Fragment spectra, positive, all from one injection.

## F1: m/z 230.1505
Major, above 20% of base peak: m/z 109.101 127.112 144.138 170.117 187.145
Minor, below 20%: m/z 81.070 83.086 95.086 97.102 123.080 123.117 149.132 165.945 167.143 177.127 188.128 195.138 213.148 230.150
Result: Mass differences fit HNCO to 187.145. Fragments with one fitting formula: 123.117 C9H15+, 109.101 C8H13+. Formula candidates: C10H20N3O3+ (score 0.83, explains 81%). If right, neutral C10H19N3O3, [M+H]+. Observed at 229 s.

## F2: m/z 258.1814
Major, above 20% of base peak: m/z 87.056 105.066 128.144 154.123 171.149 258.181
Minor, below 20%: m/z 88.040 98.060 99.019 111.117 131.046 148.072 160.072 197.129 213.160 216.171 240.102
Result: Best ion formula, uncertain: C12H24N3O3+. Another ion of the same compound would help confirm this. (p = 0.75). Observed at 222 s.

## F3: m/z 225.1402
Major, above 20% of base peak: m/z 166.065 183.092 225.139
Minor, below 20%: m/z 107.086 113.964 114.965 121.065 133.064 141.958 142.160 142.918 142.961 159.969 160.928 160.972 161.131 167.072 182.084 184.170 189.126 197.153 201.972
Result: Fragments with one fitting formula: 107.086 C8H11+. Observed at 234 s.

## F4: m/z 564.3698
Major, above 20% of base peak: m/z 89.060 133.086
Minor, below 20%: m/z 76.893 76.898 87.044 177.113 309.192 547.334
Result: Fragments with one fitting formula: 133.086 C6H13O3+, 89.060 C4H9O2+, 87.044 C4H7O2+. Commonly read as 133.086 (polyethylene glycol unit), 89.060 (polyethylene glycol unit), though other structures fit. Observed at 209 s.

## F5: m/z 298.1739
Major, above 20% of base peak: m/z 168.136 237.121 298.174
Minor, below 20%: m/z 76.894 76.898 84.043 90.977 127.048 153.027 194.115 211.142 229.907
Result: Best ion formula, uncertain: C12H25N3NaO4+. (p = 0.51). Observed at 226 s.

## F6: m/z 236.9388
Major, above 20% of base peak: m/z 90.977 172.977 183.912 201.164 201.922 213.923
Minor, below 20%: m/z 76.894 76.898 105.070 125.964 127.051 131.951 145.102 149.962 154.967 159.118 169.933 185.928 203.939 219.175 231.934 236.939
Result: Likely inorganic or metal-containing ion. (p = 0.80). Observed at 232 s.

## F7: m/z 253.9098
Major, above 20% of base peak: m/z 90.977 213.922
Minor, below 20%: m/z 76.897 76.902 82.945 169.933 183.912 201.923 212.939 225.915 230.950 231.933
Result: Likely inorganic or metal-containing ion. (p = 0.80). Observed at 213 s.

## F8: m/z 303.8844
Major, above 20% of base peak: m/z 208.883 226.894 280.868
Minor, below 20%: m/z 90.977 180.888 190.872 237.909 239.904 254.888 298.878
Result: Likely inorganic or metal-containing ion. (p = 0.80). Observed at 205 s.

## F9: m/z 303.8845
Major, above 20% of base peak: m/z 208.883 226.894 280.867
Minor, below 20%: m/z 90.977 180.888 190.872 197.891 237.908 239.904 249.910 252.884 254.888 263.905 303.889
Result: Likely inorganic or metal-containing ion. (p = 0.80). Observed at 231 s.

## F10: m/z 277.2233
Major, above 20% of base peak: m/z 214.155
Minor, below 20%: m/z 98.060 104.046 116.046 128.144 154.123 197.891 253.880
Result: Fragments with one fitting formula: 128.144 C8H18N+. Formula candidates: C12H29N4O3+ (score 0.34, explains 64%). Observed at 219 s.

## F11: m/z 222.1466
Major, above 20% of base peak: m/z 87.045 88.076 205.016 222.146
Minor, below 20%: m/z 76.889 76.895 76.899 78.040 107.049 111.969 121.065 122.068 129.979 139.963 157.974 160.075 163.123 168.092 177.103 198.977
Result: Fragments with one fitting formula: 163.123 C10H15N2+, 88.076 C4H10NO+, 87.045 C4H7O2+. Observed at 224 s.

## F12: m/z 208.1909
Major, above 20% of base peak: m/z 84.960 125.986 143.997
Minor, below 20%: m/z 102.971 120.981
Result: Best ion formula, uncertain: C10H26NO3+. This spectrum alone may not be enough to confirm it. Much of the strong signal is not assigned to this ion. Observed at 228 s.

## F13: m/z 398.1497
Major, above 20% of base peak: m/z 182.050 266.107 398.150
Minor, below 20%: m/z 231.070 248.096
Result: Mass differences fit C5H8O4 to 266.107. Likely 2-Methylthioribosyl-trans-zeatin, CSc1nc(NCC=C(C)CO)c2ncn(C3OC(CO)C(O)C3O)c2n1 (C16H23N5O5S, [M+H]+). (p = 0.71). Observed at 236 s.
Structure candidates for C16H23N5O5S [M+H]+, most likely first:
- 2-Methylthioribosyl-trans-zeatin, CSc1nc(NCC=C(C)CO)c2ncn(C3OC(CO)C(O)C3O)c2n1 (0.71)
- not listed (0.29)

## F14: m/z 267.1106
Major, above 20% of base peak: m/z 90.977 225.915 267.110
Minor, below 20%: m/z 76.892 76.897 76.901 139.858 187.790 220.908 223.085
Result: Best ion formula, uncertain: C14H16N2NaO2+. This scan alone may not settle the call. Observed at 215 s.

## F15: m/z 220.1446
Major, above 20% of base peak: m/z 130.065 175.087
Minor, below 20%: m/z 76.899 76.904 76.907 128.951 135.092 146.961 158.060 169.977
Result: Mass differences fit C2H7N to 175.087. C12H18N3O+; most likely C12H17N3O as [M+H]+. No structure assigned. This scan alone may not settle the call. (p = 0.71). Observed at 204 s.
Structure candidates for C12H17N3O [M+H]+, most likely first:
- 1-[4-(4-aminophenyl)-1-piperazinyl]ethanone, CC(=O)N1CCN(c2ccc(N)cc2)CC1 (0.10)
- not listed (0.90)

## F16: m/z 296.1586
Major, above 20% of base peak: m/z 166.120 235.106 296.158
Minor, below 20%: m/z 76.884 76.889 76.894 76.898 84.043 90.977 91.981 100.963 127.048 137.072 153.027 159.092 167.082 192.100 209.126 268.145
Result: C12H23N3NaO4+; most likely C12H23N3O4 as [M+Na]+. No structure assigned. (p = 0.84). Observed at 235 s.

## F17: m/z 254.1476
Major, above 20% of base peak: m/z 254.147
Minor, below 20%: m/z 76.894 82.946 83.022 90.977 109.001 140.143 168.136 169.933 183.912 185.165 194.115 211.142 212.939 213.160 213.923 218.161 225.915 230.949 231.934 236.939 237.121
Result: Mass differences fit NH3 to 237.121, HNCO to 211.142. C10H21N3NaO3+; most likely C10H21N3O3 as [M+Na]+. No structure assigned. Observed at 233 s.

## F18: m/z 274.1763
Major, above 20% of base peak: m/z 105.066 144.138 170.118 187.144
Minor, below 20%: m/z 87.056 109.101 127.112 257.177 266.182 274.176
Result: C12H24N3O4+; most likely C12H23N3O4 as [M+H]+. No structure assigned. Another ion of the same compound would help confirm this. (p = 0.78). Observed at 233 s.

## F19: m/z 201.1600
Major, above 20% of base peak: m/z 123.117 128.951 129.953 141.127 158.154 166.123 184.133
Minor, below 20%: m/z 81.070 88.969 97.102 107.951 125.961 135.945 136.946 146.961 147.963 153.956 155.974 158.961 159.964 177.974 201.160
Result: Mass differences fit NH3 to 184.133, H2O + NH3 to 166.123, HNCO to 158.154. C10H21N2O2+; most likely C10H20N2O2 as [M+H]+. No structure assigned. (p = 0.83). Observed at 225 s.
Structure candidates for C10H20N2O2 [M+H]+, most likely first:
- 8-oxononylurea, CC(=O)CCCCCCCNC(N)=O (0.26)
- not listed (0.74)

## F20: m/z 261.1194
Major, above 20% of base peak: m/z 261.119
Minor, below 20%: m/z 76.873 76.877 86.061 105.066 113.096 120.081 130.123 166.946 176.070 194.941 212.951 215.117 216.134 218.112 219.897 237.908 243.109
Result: Mass differences fit H2O to 243.109. Fragments with one fitting formula: 120.081 C8H10N+, 113.096 C7H13O+, 86.061 C4H8NO+. Commonly read as 120.081 (phenylalanine immonium), though other structures fit. Observed at 208 s.

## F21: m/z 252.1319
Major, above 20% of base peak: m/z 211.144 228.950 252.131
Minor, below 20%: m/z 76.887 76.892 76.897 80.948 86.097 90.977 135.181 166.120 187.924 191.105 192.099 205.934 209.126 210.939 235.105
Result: Mass differences fit NH3 to 235.105, HNCO to 209.126. Fragments with one fitting formula: 86.097 C5H12N+. Commonly read as 86.097 (leucine or isoleucine immonium), though other structures fit. Observed at 227 s.

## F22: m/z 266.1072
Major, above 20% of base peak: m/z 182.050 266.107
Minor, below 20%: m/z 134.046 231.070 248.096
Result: Mass differences fit H2O to 248.096. Likely CSc1nc(NCC=C(C)CO)c2[nH]cnc2n1 (C11H15N5OS, [M+H]+). Likely class: Imidazopyrimidines. (p = 0.80). Observed at 223 s.
Structure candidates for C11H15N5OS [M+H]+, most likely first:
- CSc1nc(NCC=C(C)CO)c2[nH]cnc2n1 (0.80)
- not listed (0.20)

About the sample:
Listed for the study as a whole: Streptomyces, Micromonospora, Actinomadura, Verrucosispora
MS platform: Q Exactive
Time: 7 days
Extract: ethyl acetate
Material: bacterial culture crude extract
Medium: medium A1
Method: Q Exactive, C18, positive mode
Strain: PTE-052
Dataset: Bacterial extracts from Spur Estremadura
